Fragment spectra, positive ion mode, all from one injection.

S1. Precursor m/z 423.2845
strong: m/z 91.055 [C7H7+] 145.101 [C11H13+] 162.128 [C11H16N+] 180.138 [C11H18NO+] 369.252 [C23H33N2O2+ (3 H2O lost)] 387.263 [C23H35N2O3+ (2 H2O lost)]
weak: m/z 58.065 60.044 [C2H6NO+] 93.070 [C7H9+] 97.104 103.055 117.070 [C9H9+] 120.080 [C8H10N+] 144.082 146.105 163.134 181.140 231.149 [C14H19N2O+] 370.255 388.268
Interpretation: Best ion formula, uncertain: C23H39N2O5+. (p = 0.75). RT 413 s.
Candidates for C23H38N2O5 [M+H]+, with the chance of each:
- CC12CCC(O)CC1CC(=NN)C1C2CC(O)C2(C)C(C(O)CCC(=O)O)CCC12: 0.17
- something else: 0.83

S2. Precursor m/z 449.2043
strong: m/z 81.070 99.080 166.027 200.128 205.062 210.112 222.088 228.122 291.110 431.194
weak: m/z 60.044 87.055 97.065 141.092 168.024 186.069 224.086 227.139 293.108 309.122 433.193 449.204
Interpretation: Precursor loses H2O to 431.194. Fragments with one fitting formula: 87.055 C3H7N2O+, 81.070 C6H9+, 60.044 C2H6NO+. Formula candidates: C26H29N2O5+ (score 0.40, explains 89%). RT 429 s.

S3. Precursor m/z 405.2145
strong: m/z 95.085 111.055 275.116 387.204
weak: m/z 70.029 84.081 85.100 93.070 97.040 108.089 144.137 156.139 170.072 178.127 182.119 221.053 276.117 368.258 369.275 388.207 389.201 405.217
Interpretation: Precursor loses H2O to 387.204. Fragments with one fitting formula: 111.055 C5H7N2O+, 97.040 C4H5N2O+, 70.029 C3H4NO+. Formula candidates: C25H29N2O3+ (score 0.50, explains 76%); C22H30FN2O4+ (score 0.17, explains 83%). RT 422 s.

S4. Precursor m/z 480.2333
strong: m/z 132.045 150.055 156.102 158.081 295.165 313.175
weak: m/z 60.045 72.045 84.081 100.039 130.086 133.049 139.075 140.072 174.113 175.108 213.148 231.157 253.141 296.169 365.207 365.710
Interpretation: Fragments with one fitting formula: 140.072 C7H10NO2+, 84.081 C5H10N+. Formula candidates: C23H34N3O8+ (score 0.18, explains 97%). RT 409 s.

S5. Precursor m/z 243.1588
strong: m/z 109.101 [C8H13+]
weak: m/z 60.044 67.055 [C5H7+] 69.070 79.055 [C6H7+] 81.070 [C6H9+] 91.054 [C7H7+] 93.070 [C7H9+] 95.086 [C7H11+] 105.045 105.069 [C8H9+] 107.086 [C8H11+] 110.105 123.116 [C9H15+] 127.038 [C6H7O3+] 133.101 141.091 157.086 [C8H13O3+ (C5H10O lost)] 161.132 [C12H17+ (CH6O4 lost)] 169.086 [C9H13O3+ (C4H10O lost)] 207.138 [C13H19O2+ (2 H2O lost)] 225.148 [C13H21O3+ (H2O lost)]
Interpretation: Ion C13H23O4+, likely [M+H]+ of C13H22O4; structure open. (p = 0.89). RT 415 s.

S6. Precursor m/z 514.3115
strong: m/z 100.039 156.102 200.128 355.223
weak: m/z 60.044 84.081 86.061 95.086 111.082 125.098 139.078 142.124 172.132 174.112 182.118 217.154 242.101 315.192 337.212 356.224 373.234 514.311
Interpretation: Fragments with one fitting formula: 142.124 C8H16NO+, 111.082 C7H11O+, 100.039 C4H6NO2+, 95.086 C7H11+, 86.061 C4H8NO+, 84.081 C5H10N+, 60.044 C2H6NO+. RT 412 s.

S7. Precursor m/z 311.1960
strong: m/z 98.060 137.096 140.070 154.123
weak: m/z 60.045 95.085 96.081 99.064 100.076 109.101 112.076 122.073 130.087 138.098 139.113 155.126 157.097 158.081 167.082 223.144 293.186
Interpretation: Formula candidates: C16H27N2O4+ (score 0.86, explains 94%). Top candidate: [M+H]+ of C16H26N2O4. If C16H27N2O4+: fragment formulas: 293.186 C16H25N2O3+, 223.144 C12H19N2O2+, 158.081 C7H12NO3+, 154.123 C9H16NO+, 140.070 C7H10NO2+, 137.096 C9H13O+, 130.087 C6H12NO2+, 109.101 C8H13+, 100.076 C5H10NO+, 98.060 C5H8NO+, 96.081 C6H10N+, 60.045 C2H6NO+. RT 391 s.

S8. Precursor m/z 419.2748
strong: m/z 109.101 [C8H13+] 150.077 [C5H12NO4+] 196.134 [C11H18NO2+] 206.139 [C9H20NO4+] 214.144 [C11H20NO3+] 383.254 [C20H35N2O5+ (2 H2O lost)] 401.263 [C20H37N2O6+ (H2O lost)]
weak: m/z 60.045 [C2H6NO+] 81.071 [C6H9+] 84.081 [C5H10N+] 87.055 [C3H7N2O+] 97.028 [C5H5O2+] 105.068 111.056 [C5H7N2O+] 133.050 [C5H9O4+] 152.107 [C9H14NO+] 197.138 213.159 [C11H21N2O2+] 231.170 [C11H23N2O3+] 384.256 402.266 419.276 [precursor]
Interpretation: Best ion formula, uncertain: C20H39N2O7+. (p = 0.81). RT 425 s.

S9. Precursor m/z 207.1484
strong: m/z 207.148 [precursor]
weak: m/z 80.051 [C5H6N+] 90.947 94.065 [C6H8N+] 163.085 [C9H11N2O+ (C3H8 lost)] 164.093 179.164 192.125 196.953
Interpretation: Best ion formula, uncertain: C12H19N2O+. (p = 0.68). RT 419 s.
Candidates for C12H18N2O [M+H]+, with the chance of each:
- Monarubin A, C=C(CC)c1cnc(CC(C)C)c(=O)[nH]1: 0.29
- N-[4-(diethylamino)phenyl]acetamide, CCN(CC)c1ccc(NC(C)=O)cc1: 0.10
- something else: 0.61

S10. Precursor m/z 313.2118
strong: m/z 156.138 [C9H18NO+] 158.154 [C9H20NO+]
weak: m/z 60.045 [C2H6NO+] 72.082 [C4H10N+] 82.065 84.082 85.065 130.086 [C6H12NO2+] 138.129 144.138 157.142 158.081 [C7H12NO3+] 225.160 243.169 295.203 [C16H27N2O3+ (H2O lost)]
Interpretation: Ion C16H29N2O4+, likely [M+H]+ of C16H28N2O4; structure open. (p = 0.80). RT 424 s.

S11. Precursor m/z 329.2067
strong: m/z 126.128 [C8H16N+] 154.123 [C9H16NO+] 172.133 [C9H18NO2+]
weak: m/z 60.046 [C2H6NO+] 69.033 [C4H5O+] 71.051 84.083 86.096 [C5H12N+] 98.060 [C5H8NO+] 112.076 [C6H10NO+] 127.132 130.085 [C6H12NO2+] 136.111 [C9H14N+] 140.071 [C7H10NO2+] 158.080 [C7H12NO3+] 167.121 173.140 223.145 [C12H19N2O2+] 241.153 [C12H21N2O3+ (C4H8O2 lost)] 311.197 [C16H27N2O4+ (H2O lost)] 312.202
Interpretation: Best ion formula, uncertain: C16H29N2O5+. (p = 0.80). RT 402 s.

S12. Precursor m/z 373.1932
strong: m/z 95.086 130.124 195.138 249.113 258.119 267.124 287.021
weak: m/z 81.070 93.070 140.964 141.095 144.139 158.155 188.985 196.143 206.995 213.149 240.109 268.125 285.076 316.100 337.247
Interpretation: Fragments with one fitting formula: 130.124 C7H16NO+, 95.086 C7H11+, 93.070 C7H9+, 81.070 C6H9+. RT 409 s.

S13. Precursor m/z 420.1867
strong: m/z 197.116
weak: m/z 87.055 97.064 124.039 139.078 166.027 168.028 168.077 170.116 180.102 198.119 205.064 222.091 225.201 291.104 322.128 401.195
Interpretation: Fragments with one fitting formula: 87.055 C3H7N2O+. RT 408 s.

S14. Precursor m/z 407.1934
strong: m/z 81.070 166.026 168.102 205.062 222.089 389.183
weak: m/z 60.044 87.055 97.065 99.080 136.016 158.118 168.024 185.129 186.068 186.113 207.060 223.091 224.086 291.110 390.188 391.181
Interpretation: Precursor loses H2O to 389.183. Fragments with one fitting formula: 87.055 C3H7N2O+, 81.070 C6H9+, 60.044 C2H6NO+. Formula candidates: C21H28FN2O5+ (score 0.35, explains 97%); C19H27N4O6+ (score 0.09, explains 97%). RT 393 s.

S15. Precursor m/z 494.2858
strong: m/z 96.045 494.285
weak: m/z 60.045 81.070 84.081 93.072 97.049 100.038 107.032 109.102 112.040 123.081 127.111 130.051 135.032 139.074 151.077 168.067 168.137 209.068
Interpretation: Fragments with one fitting formula: 112.040 C5H6NO2+, 109.102 C8H13+, 84.081 C5H10N+, 60.045 C2H6NO+. RT 417 s.

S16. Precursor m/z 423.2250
strong: m/z 95.085 [C7H11+] 168.042 [C6H11KNO2+] 182.117 [C10H16NO2+] 200.127 [C10H18NO3+] 224.104 [C10H19KNO2+] 387.204 [C20H32KN2O3+ (2 H2O lost)] 405.214 [C20H34KN2O4+ (H2O lost)]
weak: m/z 60.045 [C2H6NO+] 81.071 [C6H9+] 87.056 [C3H7N2O+] 111.055 [C5H7N2O+] 113.096 [C7H13O+] 170.038 [C9H9KN+] 172.134 [C9H18NO2+] 199.144 [C10H19N2O2+] 275.116 [C13H20KN2O2+] 293.126 [C13H22KN2O3+] 388.206 389.203 406.219 407.211 423.223 [precursor]
Interpretation: Best ion formula, uncertain: C20H36KN2O5+. Another ion of the same compound would help confirm this. (p = 0.84). RT 421 s.

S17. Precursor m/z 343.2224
strong: m/z 84.081 [C5H10N+] 158.117 [C8H16NO2+]
weak: m/z 60.045 [C2H6NO+] 71.085 95.085 [C7H11+] 97.040 [C4H5N2O+] 99.080 [C6H11O+] 102.055 [C4H8NO2+] 123.081 [C8H11O+] 141.091 [C8H13O2+] 168.102 [C9H14NO2+] 186.115 191.120 198.080 209.124 227.139 [C11H19N2O3+] 251.172 307.205 325.215 [C17H29N2O4+ (H2O lost)]
Interpretation: Ion C17H31N2O5+, likely [M+H]+ of C17H30N2O5; structure open. (p = 0.87). RT 392 s.

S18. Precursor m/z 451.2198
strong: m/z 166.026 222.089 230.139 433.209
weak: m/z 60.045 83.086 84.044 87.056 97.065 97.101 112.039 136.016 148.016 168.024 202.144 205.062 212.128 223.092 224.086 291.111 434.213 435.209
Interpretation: Precursor loses H2O to 433.209. Fragments with one fitting formula: 112.039 C5H6NO2+, 97.101 C7H13+, 87.056 C3H7N2O+, 60.045 C2H6NO+. RT 409 s.

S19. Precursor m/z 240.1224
strong: m/z 82.065 [C5H8N+] 110.060 [C6H8NO+] 113.059 [C6H9O2+] 128.070 [C6H10NO2+] 138.054 [C7H8NO2+] 184.060 [C8H10NO4+ (C4H8 lost)]
weak: m/z 65.038 67.054 85.065 92.049 [C6H6N+] 93.055 95.049 [C6H7O+] 96.045 [C5H6NO+] 111.062 120.046 [C7H6NO+] 129.073 139.058 156.064 166.050 185.064
Interpretation: Best ion formula, uncertain: C12H18NO4+. (p = 0.68). RT 393 s.

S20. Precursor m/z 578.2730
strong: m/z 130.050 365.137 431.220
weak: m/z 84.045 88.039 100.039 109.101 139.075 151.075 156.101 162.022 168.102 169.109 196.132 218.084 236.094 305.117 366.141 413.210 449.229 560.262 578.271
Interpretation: Fragments with one fitting formula: 130.050 C5H8NO3+, 109.101 C8H13+, 88.039 C3H6NO2+, 84.045 C4H6NO+. Formula candidates: C25H44N3O10S+ (score 0.12, explains 100%). RT 425 s.

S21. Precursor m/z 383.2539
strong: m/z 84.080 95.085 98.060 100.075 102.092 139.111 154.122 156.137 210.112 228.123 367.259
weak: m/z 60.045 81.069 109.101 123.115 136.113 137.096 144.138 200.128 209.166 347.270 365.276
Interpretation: Formula candidates: C20H35N2O5+ (score 0.56, explains 92%). Top candidate: [M+H]+ of C20H34N2O5. If C20H35N2O5+: assigned ions: 228.123 C11H18NO4+, 210.112 C11H16NO3+, 209.166 C12H21N2O+, 200.128 C10H18NO3+, 156.137 C9H18NO+, 154.122 C9H16NO+, 144.138 C8H18NO+, 139.111 C9H15O+, 137.096 C9H13O+, 136.113 C9H14N+, 123.115 C9H15+, 109.101 C8H13+, 102.092 C5H12NO+, 100.075 C5H10NO+, 98.060 C5H8NO+, 95.085 C7H11+, 84.080 C5H10N+, 81.069 C6H9+, 60.045 C2H6NO+. RT 416 s.

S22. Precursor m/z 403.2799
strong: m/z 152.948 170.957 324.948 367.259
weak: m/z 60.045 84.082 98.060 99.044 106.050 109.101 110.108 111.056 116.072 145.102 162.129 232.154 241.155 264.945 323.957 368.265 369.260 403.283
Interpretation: Precursor loses 2 H2O to 367.259. Fragments with one fitting formula: 111.056 C5H7N2O+, 109.101 C8H13+, 84.082 C5H10N+, 60.045 C2H6NO+. RT 412 s.

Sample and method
Organism or sample type: Streptomyces coelicolor
MS platform: ESI-qQTOF Impact II
Sample: extract: ethyl acetate crude extract; medium: A1 medium; method: positive mode LC-MS/MS; genotype: heterologous expression of epn/tmc cluster; strain: M1146-epn/tmc
Dataset: Streptomyces sp. BRA-346 HeterologousExpression
